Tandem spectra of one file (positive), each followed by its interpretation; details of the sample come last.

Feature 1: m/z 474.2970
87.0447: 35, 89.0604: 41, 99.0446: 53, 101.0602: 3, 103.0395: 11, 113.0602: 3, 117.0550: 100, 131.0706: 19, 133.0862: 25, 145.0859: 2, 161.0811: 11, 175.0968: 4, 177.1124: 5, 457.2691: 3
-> Fragments with one fitting formula: 117.0550 C5H9O3+, 103.0395 C4H7O3+, 99.0446 C5H7O2+, 89.0604 C4H9O2+, 87.0447 C4H7O2+. Commonly read as 89.0604 (polyethylene glycol unit), though other structures fit. Elutes at 207 s.

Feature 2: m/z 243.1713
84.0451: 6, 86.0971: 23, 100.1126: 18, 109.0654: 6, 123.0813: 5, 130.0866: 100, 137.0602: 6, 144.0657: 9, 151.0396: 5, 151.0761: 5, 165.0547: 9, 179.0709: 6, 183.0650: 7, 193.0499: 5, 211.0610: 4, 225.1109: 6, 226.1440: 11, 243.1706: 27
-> Main product ions: 130.0866 C6H12NO2+, 100.1126 C6H14N+, 86.0971 C5H12N+. Ion C12H23N2O3+, likely [M+H]+ of C12H22N2O3; structure open. Likely class: Carboxylic acids and derivatives. Elutes at 167 s.

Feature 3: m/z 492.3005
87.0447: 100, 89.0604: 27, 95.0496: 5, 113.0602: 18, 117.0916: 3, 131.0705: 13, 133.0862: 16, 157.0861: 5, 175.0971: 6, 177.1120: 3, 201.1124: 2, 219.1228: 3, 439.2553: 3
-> Peaks explained: 175.0971 C8H15O4+, 133.0862 C6H13O3+, 131.0705 C6H11O3+, 113.0602 C6H9O2+, 89.0604 C4H9O2+, 87.0447 C4H7O2+. Tentatively OCCOCCOCCOCCOCCOOCCOCCOCCOCCOCCO or a related isomer (C20H42O12, [M+NH4]+). Likely class: Organooxygen compounds. Elutes at 181 s.
Chance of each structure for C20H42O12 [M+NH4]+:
  OCCOCCOCCOCCOCCOOCCOCCOCCOCCOCCO (0.20)
  other (0.80)

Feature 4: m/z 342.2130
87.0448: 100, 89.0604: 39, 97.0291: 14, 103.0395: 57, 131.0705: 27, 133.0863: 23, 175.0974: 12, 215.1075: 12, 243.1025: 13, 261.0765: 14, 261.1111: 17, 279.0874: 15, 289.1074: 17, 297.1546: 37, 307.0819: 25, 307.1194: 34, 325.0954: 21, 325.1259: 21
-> Fragment formulas: 297.1546 C12H25O8+, 103.0395 C4H7O3+, 89.0604 C4H9O2+, 87.0448 C4H7O2+. Ion C14H32NO8+, likely [M+NH4]+ of C14H28O8; structure open. Elutes at 163 s.

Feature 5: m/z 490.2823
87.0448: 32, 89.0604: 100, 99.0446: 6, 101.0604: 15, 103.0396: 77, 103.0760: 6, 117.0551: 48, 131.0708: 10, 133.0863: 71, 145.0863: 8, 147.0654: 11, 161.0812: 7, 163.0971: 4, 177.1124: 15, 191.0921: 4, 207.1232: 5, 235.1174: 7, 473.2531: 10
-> Fragments with one fitting formula: 117.0551 C5H9O3+, 103.0396 C4H7O3+, 101.0604 C5H9O2+, 89.0604 C4H9O2+, 87.0448 C4H7O2+. Commonly read as 89.0604 (polyethylene glycol unit), though other structures fit. Ranked ion formulas (unconfirmed): C27H40NO7+ 0.26; C24H44NO7S+ 0.25. Elutes at 191 s.

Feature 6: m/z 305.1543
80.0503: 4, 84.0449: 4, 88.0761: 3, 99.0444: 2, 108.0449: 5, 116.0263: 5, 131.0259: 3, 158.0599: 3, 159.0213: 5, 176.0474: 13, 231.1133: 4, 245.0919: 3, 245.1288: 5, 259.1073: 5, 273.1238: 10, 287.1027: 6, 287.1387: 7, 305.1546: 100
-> Fragments with one fitting formula: 99.0444 C5H7O2+, 88.0761 C4H10NO+, 84.0449 C4H6NO+, 80.0503 C5H6N+. Commonly read as 84.0449 (glutamate or glutamine fragment), though other structures fit. Elutes at 166 s.

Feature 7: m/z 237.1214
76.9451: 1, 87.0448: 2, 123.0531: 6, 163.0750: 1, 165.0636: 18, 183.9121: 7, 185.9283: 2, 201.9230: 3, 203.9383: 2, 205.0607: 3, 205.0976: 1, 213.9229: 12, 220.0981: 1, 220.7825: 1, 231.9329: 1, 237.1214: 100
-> Ion formula C10H18N2NaO3+; adduct and structure open. This ion alone may not settle the call. Elutes at 127 s.

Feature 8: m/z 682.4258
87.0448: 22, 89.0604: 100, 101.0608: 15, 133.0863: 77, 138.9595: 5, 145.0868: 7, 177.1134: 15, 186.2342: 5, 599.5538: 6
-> Peaks explained: 177.1134 C8H17O4+, 145.0868 C7H13O3+, 133.0863 C6H13O3+, 101.0608 C5H9O2+, 89.0604 C4H9O2+, 87.0448 C4H7O2+. Ion C29H64NO16+, likely [M+NH4]+ of C29H60O16; structure open. Elutes at 194 s.
Chance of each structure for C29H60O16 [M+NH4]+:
  OCCOCCOCCOCCOCCOCCOCCOCC(O)COCCOCCOCCOCCOCCOCCO (in silico) (0.09)
  COC(O)COCCOCCOCCOCCOCCOCCOCCOCCOCCOCCOCCOCCOCCO (0.05)
  OCCOCCOCCOCCOCCOCCOCC(O)CC(O)COCCOCCOCCOCCOCCOCCO (in silico) (0.03)
  other (0.83)

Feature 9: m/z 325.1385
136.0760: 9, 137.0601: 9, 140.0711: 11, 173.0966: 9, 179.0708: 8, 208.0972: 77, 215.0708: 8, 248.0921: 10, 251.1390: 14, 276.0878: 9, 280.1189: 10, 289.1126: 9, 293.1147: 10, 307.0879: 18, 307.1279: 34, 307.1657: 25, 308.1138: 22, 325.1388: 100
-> Precursor loses NH3 to 308.1138, H2O to 307.1279, CH3NO to 280.1189, C2H2O3 to 251.1390. Ion formula C15H21N2O6+; adduct and structure open. A better scan would help confirm this. Elutes at 160 s.

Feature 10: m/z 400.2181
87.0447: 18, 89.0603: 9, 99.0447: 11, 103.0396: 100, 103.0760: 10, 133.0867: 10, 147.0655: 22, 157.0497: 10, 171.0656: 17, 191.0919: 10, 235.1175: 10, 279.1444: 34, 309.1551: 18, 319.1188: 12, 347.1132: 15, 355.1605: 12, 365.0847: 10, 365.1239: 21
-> Precursor loses C2H7N to 355.1605, C3H9NO2 to 309.1551. Fragment formulas: 309.1551 C13H25O8+, 279.1444 C12H23O7+, 147.0655 C6H11O4+, 103.0396 C4H7O3+. Ion C16H34NO10+, likely [M+NH4]+ of C16H30O10; structure open. Likely class: Carboxylic acids and derivatives. Elutes at 174 s.
Chance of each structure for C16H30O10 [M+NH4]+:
  CCOC(=O)COCCOCCOCCOCCOCCOCC(=O)O (in silico) (0.14)
  COC(=O)CCOCCOCCOCCOCCOCCOCC(=O)O (0.05)
  other (0.81)

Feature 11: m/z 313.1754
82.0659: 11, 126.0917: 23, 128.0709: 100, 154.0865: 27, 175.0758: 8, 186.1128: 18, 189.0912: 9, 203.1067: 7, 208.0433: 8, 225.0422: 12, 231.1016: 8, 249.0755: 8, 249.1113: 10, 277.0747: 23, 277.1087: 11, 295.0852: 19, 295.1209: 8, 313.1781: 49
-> Fragments with one fitting formula: 126.0917 C7H12NO+, 82.0659 C5H8N+. Ranked ion formulas (unconfirmed): C15H25N2O5+ 0.15. Elutes at 170 s.

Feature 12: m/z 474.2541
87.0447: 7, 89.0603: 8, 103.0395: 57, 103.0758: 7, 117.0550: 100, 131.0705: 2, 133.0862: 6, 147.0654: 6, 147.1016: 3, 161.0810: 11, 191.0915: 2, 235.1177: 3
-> Fragment formulas: 161.0810 C7H13O4+, 117.0550 C5H9O3+, 103.0395 C4H7O3+, 89.0603 C4H9O2+. Likely COC(=O)COCCOCCOCCOCCOCCOCCOCCOCC(=O)O (C19H36O12, [M+NH4]+). Likely class: Carboxylic acids and derivatives. Elutes at 203 s.
Chance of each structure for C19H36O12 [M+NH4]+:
  COC(=O)COCCOCCOCCOCCOCCOCCOCCOCC(=O)O (0.72)
  other (0.28)

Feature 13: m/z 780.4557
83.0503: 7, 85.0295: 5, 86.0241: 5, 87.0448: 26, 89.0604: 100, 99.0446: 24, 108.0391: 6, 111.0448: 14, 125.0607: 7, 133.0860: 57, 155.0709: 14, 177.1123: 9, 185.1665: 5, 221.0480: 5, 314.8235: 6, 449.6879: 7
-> Fragments with one fitting formula: 155.0709 C8H11O3+, 111.0448 C6H7O2+, 99.0446 C5H7O2+, 89.0604 C4H9O2+, 87.0448 C4H7O2+. Commonly read as 89.0604 (polyethylene glycol unit), though other structures fit. Elutes at 204 s.

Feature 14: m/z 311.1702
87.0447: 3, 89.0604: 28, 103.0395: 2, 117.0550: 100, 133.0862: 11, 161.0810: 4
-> Assigned ions: 161.0810 C7H13O4+, 133.0862 C6H13O3+, 117.0550 C5H9O3+, 89.0604 C4H9O2+. [M+H]+ of C13H26O8; best candidate, uncertain: COC(=O)COCCOCCOCCOCCOCCO. Likely class: Carboxylic acids and derivatives. Elutes at 181 s.
Chance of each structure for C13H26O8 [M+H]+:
  COC(=O)COCCOCCOCCOCCOCCO (0.64)
  other (0.36)

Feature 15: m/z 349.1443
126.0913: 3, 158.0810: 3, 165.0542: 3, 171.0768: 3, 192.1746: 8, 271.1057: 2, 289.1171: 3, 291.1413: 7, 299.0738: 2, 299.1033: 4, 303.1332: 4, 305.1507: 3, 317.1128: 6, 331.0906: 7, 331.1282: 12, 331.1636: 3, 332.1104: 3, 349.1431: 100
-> Fragments with one fitting formula: 171.0768 C7H11N2O3+. Elutes at 155 s.

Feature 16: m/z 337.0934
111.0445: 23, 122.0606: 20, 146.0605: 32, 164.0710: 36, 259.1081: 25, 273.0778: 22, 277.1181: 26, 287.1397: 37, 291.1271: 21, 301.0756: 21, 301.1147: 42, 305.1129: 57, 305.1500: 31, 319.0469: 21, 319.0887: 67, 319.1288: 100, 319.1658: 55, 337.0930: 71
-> Precursor loses CH2O2 + H2O to 273.0778. Fragments with one fitting formula: 122.0606 C7H8NO+, 111.0445 C6H7O2+. Elutes at 159 s.

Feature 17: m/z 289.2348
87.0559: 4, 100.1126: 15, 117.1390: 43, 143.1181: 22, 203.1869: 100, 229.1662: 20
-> Fragments: 229.1662 C10H21N4O2+, 203.1869 C9H23N4O+, 143.1181 C7H15N2O+, 117.1390 C6H17N2+, 100.1126 C6H14N+, 87.0559 C3H7N2O+. Ion C12H29N6O2+, likely [M+H]+ of C12H28N6O2; structure open. Elutes at 180 s.
Chance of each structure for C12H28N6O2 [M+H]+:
  CN(C)NC(=O)NCCCCCCNC(=O)NN(C)C (0.42)
  NCCNC(=O)NCCCCCCNC(=O)NCCN (0.20)
  other (0.38)

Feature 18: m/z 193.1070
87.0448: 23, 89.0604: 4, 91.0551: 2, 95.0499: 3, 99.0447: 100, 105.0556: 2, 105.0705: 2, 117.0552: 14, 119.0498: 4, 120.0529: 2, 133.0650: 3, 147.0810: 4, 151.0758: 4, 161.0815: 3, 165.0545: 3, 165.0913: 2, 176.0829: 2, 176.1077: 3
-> Peaks explained: 117.0552 C5H9O3+, 99.0447 C5H7O2+, 87.0448 C4H7O2+. Ion C8H17O5+, likely [M+H]+ of C8H16O5; structure open. Elutes at 154 s.

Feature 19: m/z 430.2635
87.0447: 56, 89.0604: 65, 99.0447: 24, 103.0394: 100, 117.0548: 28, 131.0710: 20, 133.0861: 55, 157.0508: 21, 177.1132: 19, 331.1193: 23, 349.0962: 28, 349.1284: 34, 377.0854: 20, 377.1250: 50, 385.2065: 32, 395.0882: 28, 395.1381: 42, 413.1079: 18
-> Precursor loses C2H7N to 385.2065. Fragments with one fitting formula: 117.0548 C5H9O3+, 103.0394 C4H7O3+, 99.0447 C5H7O2+, 89.0604 C4H9O2+, 87.0447 C4H7O2+. Commonly read as 89.0604 (polyethylene glycol unit), though other structures fit. Elutes at 179 s.

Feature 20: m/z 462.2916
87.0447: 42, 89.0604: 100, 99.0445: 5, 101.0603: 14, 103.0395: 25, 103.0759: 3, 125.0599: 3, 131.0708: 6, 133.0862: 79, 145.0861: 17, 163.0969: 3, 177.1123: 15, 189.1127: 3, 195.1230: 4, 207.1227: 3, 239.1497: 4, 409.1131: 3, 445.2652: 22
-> Precursor loses NH3 to 445.2652. Peaks explained: 133.0862 C6H13O3+, 89.0604 C4H9O2+, 87.0447 C4H7O2+. Tentatively OCCOCCOCCOCCOCCOCCOCCOCCOCCOCO or a related isomer (C19H40O11, [M+NH4]+). Elutes at 176 s.
Chance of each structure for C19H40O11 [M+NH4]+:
  OCCOCCOCCOCCOCCOCCOCCOCCOCC(O)CO (in silico) (0.08)
  OCCOCCOCCOCCOCCOCCOCCOCCOCCOCO (0.03)
  other (0.89)

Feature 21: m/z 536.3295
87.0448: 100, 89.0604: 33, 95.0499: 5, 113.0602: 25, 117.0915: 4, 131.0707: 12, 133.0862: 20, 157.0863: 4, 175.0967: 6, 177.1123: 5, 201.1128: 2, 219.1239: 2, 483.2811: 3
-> Peaks explained: 133.0862 C6H13O3+, 113.0602 C6H9O2+, 89.0604 C4H9O2+, 87.0448 C4H7O2+. Ion C22H50NO13+, likely [M+NH4]+ of C22H46O13; structure open. Likely class: Organooxygen compounds. Elutes at 184 s.

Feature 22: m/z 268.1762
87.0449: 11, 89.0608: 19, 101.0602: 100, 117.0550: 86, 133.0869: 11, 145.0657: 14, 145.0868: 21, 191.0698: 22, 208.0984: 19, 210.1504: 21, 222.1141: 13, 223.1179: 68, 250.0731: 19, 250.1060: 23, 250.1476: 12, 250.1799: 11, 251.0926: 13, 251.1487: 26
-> Precursor loses C2H7N to 223.1179. Assigned ions: 251.1487 C11H23O6+, 223.1179 C9H19O6+, 117.0550 C5H9O3+, 101.0602 C5H9O2+. Tentative composition C11H26NO6+. Elutes at 157 s.

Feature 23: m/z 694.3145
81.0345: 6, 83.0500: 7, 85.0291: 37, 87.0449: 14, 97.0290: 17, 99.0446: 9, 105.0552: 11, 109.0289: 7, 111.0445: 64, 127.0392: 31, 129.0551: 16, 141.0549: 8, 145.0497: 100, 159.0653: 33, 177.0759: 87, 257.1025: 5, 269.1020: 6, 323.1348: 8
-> Fragments with one fitting formula: 129.0551 C6H9O3+, 111.0445 C6H7O2+, 97.0290 C5H5O2+, 87.0449 C4H7O2+, 85.0291 C4H5O2+. Elutes at 152 s.

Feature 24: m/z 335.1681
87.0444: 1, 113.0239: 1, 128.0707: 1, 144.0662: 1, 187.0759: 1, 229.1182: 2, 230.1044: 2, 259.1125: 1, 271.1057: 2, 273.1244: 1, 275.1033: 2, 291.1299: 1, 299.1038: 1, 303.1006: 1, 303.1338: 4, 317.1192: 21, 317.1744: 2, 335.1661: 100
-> Fragments with one fitting formula: 144.0662 C6H10NO3+, 113.0239 C5H5O3+, 87.0444 C4H7O2+. Elutes at 152 s.

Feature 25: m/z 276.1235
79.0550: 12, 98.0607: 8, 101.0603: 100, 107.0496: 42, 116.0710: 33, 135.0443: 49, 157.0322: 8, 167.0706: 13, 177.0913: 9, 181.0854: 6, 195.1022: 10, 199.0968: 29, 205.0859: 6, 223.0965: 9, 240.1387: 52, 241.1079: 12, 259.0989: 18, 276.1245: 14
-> Precursor loses NH3 to 259.0989. Fragments: 135.0443 C8H7O2+, 116.0710 C5H10NO2+, 107.0496 C7H7O+, 101.0603 C5H9O2+. Ion C15H18NO4+, likely [M+H]+ of C15H17NO4; structure open. Elutes at 181 s.

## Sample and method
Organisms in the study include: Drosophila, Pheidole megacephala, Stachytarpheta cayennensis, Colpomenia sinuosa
Mass spectrometer: Q Exactive
Preparation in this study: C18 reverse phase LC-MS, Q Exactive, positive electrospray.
Latitude and longitude as deposited: 21.63 N, 158.04 W
Material: seawater dissolved organic matter
Method: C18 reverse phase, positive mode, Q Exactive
Extract: methanol (100%)
Dataset: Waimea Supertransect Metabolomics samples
